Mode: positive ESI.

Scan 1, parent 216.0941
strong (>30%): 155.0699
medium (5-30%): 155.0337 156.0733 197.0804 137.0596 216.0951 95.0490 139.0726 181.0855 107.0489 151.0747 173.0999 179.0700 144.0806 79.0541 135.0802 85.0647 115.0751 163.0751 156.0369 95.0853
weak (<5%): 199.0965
C10H15O5+; most likely C10H14O5 as [M+H]+. No structure assigned. The selected precursor is its M+1 isotope peak. RT = 114 s

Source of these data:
Acquired on: Q Exactive
Run type: pooled QC
Method: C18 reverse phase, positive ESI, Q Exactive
Data set: Chemical and Genetic Fungal Diversity
